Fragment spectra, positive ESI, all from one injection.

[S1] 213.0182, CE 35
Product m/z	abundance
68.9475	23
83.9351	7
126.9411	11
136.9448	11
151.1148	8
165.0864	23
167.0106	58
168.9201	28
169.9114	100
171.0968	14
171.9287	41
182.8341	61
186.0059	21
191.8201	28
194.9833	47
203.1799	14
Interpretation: Likely inorganic or metal-containing ion. RT = 10.0 min

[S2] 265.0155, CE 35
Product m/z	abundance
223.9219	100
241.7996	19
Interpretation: Likely inorganic or metal-containing ion. A better scan would help confirm this. RT = 9.7 min

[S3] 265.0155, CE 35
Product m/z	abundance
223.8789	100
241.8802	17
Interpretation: Likely inorganic or metal-containing ion. A better scan would help confirm this. RT = 9.7 min

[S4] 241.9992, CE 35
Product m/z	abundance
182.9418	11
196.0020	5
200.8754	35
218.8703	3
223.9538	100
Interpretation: Likely inorganic or metal-containing ion. A better scan would help confirm this. RT = 9.3 min

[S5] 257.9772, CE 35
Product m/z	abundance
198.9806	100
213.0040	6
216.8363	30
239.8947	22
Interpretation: Likely inorganic or metal-containing ion. RT = 9.8 min

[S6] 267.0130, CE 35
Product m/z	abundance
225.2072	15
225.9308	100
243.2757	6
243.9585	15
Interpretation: Likely inorganic or metal-containing ion. RT = 9.7 min

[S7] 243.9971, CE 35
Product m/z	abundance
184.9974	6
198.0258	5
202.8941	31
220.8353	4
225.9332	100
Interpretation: Likely inorganic or metal-containing ion. RT = 9.9 min

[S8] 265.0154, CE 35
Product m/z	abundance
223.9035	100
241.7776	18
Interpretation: Likely inorganic or metal-containing ion. A better scan would help confirm this. RT = 9.7 min

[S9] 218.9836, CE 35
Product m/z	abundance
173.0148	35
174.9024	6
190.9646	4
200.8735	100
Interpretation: Likely inorganic or metal-containing ion. RT = 10.0 min

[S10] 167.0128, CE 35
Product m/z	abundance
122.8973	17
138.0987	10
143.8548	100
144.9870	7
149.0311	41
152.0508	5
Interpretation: Likely inorganic or metal-containing ion. RT = 10.0 min

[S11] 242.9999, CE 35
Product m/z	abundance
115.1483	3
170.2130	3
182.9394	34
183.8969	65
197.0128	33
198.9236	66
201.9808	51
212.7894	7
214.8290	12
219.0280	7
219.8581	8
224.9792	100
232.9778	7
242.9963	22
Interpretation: Likely inorganic or metal-containing ion. RT = 10.0 min

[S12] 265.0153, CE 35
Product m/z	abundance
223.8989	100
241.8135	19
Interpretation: Likely inorganic or metal-containing ion. A better scan would help confirm this. RT = 10.1 min

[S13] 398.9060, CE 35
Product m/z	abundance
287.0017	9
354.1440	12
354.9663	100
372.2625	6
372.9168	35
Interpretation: Likely inorganic or metal-containing ion. RT = 9.7 min

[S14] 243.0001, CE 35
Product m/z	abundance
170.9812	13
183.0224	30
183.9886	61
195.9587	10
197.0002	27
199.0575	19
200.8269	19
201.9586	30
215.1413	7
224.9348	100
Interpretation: Likely formula C7H6N4O2S2 ([M+H]+, ion C7H7N4O2S2+). Some main peaks are unassigned, so the spectrum may be mixed. RT = 9.6 min

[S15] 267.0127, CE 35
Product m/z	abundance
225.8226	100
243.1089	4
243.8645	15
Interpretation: Likely inorganic or metal-containing ion. RT = 9.3 min

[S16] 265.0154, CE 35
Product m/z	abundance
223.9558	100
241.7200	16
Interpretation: Likely inorganic or metal-containing ion. A better scan would help confirm this. RT = 10.1 min

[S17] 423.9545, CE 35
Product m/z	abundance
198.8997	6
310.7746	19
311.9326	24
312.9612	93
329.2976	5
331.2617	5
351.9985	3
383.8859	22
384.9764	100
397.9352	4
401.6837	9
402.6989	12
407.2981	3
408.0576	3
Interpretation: Likely inorganic or metal-containing ion. RT = 9.8 min

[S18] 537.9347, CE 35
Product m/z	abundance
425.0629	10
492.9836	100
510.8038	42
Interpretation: Likely inorganic or metal-containing ion. RT = 9.6 min

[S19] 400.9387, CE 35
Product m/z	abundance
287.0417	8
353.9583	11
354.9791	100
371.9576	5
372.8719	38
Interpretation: Likely inorganic or metal-containing ion. RT = 9.8 min

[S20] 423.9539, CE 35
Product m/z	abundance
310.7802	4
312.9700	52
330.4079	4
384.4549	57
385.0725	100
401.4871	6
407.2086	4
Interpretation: Likely inorganic or metal-containing ion. A better scan would help confirm this. RT = 9.4 min

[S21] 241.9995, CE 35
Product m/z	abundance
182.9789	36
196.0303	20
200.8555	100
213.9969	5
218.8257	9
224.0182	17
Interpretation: Likely inorganic or metal-containing ion. RT = 9.7 min

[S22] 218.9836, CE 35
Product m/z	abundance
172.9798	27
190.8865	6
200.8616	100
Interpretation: Likely inorganic or metal-containing ion. RT = 9.5 min

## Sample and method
Listed for the study as a whole: Petroselinum crispum, blank sample
Mass spectrometer: LTQ-FT (Thermo Fisher Scientific)
Run details: treatment: cultivation shelf grown; organism: Petroselinum crispum; cultivar: Paramount; tissue: shoot
Study: LC-MS analysis of parsley
Accession: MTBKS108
